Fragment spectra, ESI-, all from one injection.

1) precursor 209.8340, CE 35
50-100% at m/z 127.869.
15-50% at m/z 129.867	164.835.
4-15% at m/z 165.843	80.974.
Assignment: Reads as inorganic or metal-containing ion. RT 1.8 min.

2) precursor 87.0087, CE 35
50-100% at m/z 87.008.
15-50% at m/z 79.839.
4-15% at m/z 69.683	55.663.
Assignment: Ion formula C3H3O3-; adduct and structure open. Another ion of the same compound would help confirm this. RT 1.8 min.

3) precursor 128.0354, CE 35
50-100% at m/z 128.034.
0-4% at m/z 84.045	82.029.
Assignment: Ion formula C5H6NO3-; adduct and structure open. Class: Carboxylic acids and derivatives. RT 1.8 min.
Peak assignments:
82.029 C4H4NO-
84.045 C4H6NO-
128.034 precursor

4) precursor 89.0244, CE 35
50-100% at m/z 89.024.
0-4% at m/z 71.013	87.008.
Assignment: Likely formula C3H6O3 ([M-H]-, ion C3H5O3-). RT 1.8 min.
Peak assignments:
71.013 C3H3O2-
89.024 precursor
Possible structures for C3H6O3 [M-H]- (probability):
Lactic acid, CC(O)C(=O)O 36%
Dihydroxyacetone, O=C(CO)CO 8%
not listed 56%

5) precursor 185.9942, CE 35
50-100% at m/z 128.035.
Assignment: Likely formula C5H8ClNO3 ([M+Na-2H]-, ion C5H6ClNNaO3-). Another ion of the same compound would help confirm this. RT 1.8 min.
Peak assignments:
128.035 C5H6NO3-

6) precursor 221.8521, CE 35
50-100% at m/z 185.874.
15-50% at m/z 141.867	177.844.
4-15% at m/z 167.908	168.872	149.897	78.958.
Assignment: Reads as inorganic or metal-containing ion. RT 1.8 min.

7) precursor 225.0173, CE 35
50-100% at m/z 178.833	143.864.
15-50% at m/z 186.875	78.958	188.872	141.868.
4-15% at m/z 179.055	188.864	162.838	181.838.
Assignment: Reads as inorganic or metal-containing ion. RT 1.8 min.

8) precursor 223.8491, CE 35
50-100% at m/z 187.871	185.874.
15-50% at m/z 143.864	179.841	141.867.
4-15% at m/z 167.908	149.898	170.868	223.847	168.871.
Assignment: Reads as inorganic or metal-containing ion. RT 1.8 min.

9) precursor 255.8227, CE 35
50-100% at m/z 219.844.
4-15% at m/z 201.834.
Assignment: Reads as inorganic or metal-containing ion. RT 1.8 min.

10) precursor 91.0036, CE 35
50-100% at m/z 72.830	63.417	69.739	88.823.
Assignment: Tentative composition C2H3O4-. This scan alone may not settle the call. Much of the strong signal is not assigned to this ion. RT 1.9 min.

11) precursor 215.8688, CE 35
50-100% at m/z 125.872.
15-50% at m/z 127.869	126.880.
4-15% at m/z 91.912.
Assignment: Reads as inorganic or metal-containing ion. RT 1.9 min.

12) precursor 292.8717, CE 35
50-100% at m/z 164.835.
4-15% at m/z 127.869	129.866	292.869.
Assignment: Reads as inorganic or metal-containing ion. RT 1.9 min.

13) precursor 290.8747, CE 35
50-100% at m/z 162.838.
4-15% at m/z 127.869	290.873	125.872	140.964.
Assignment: Reads as inorganic or metal-containing ion. RT 1.9 min.

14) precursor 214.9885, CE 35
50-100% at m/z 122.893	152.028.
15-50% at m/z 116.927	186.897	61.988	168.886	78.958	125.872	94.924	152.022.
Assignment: Reads as inorganic or metal-containing ion. RT 1.9 min.

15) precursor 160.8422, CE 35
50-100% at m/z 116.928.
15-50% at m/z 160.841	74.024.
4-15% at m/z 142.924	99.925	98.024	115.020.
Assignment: Unassigned. RT 1.9 min.

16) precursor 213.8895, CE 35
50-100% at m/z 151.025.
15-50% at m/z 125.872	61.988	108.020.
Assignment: Reads as inorganic or metal-containing ion. This scan alone may not settle the call. RT 1.9 min.

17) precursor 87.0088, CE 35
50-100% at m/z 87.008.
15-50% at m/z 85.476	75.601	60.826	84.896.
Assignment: Ion formula C3H3O3-; adduct and structure open. Another ion of the same compound would help confirm this. RT 1.9 min.

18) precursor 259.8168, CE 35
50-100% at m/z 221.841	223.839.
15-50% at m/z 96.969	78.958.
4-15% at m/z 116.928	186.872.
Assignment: Reads as inorganic or metal-containing ion. RT 1.9 min.

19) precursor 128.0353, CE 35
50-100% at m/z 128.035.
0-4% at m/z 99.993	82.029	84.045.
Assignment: Tentative composition C5H6NO3-. RT 1.9 min.

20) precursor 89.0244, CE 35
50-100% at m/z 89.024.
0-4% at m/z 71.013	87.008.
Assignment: Likely formula C3H6O3 ([M-H]-, ion C3H5O3-). RT 1.9 min.
Peak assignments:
71.013 C3H3O2-
89.024 precursor
Possible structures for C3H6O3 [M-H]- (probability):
Lactic acid, CC(O)C(=O)O 43%
Dihydroxyacetone, O=C(CO)CO 5%
not listed 52%

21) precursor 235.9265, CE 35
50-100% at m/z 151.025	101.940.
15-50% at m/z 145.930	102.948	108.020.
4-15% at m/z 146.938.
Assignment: Reads as inorganic or metal-containing ion. RT 1.9 min.

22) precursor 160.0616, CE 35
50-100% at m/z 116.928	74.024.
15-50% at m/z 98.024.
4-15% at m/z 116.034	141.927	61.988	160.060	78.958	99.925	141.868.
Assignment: Ion formula C6H10NO4-; adduct and structure open. Class: Carboxylic acids and derivatives. This scan alone may not settle the call. RT 1.9 min.
Peak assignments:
74.024 C2H4NO2-
98.024 C4H4NO2-
116.034 C4H6NO3-
160.060 precursor

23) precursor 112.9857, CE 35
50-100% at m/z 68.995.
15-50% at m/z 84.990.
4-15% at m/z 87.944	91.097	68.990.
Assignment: Likely Trifluoroacetic acid, O=C(O)C(F)(F)F (C2HF3O2, [M-H]-). This scan alone may not settle the call. RT 1.9 min.
Peak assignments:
68.995 CF3-
84.990 CF3O-
Possible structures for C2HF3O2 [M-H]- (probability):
Trifluoroacetic acid, O=C(O)C(F)(F)F 76%
not listed 24%

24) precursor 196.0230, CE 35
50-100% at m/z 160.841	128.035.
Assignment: Reads as inorganic or metal-containing ion. The spectrum may be mixed. RT 1.9 min.

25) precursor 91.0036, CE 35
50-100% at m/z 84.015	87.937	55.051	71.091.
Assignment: Tentative composition C2H3O4-. This scan alone may not settle the call. Much of the strong signal is not assigned to this ion. RT 2.0 min.

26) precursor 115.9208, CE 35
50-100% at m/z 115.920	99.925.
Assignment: Reads as inorganic or metal-containing ion. RT 2.0 min.

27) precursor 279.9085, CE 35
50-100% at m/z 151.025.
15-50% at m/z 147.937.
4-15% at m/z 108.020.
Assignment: Reads as inorganic or metal-containing ion. This scan alone may not settle the call. The spectrum may be mixed. RT 2.0 min.

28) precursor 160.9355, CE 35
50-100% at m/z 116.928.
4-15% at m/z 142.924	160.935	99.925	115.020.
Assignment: Reads as inorganic or metal-containing ion. RT 2.0 min.

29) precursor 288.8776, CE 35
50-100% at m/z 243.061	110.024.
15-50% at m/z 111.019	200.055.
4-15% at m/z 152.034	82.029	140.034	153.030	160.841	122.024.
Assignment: Reads as inorganic or metal-containing ion. This scan alone may not settle the call. The spectrum may be mixed. RT 2.0 min.

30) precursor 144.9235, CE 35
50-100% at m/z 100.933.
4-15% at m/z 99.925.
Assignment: Reads as inorganic or metal-containing ion. RT 2.0 min.

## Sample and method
Sample origin: Homo sapiens
Instrument: Thermo Fusion Tribrid Orbitrap
Study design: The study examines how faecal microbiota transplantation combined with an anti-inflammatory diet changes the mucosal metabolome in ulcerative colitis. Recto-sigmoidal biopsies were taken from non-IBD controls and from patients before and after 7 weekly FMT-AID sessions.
Preparation in this study: Biopsies (~5 mg) homogenised in 80% methanol, centrifuged, dried, reconstituted in 15% acetonitrile; reversed-phase UPLC CSH C18 on Orbitrap Fusion Tribrid, untargeted LC-MS.
Sample metadata: clinical group: non-IBD control; material: colon biopsy; treatment: none (non-IBD control); chromatography: Reversed phase; ACQUITY UPLC CSH C18 (100 x 1 mm, 1.7 um)
Title: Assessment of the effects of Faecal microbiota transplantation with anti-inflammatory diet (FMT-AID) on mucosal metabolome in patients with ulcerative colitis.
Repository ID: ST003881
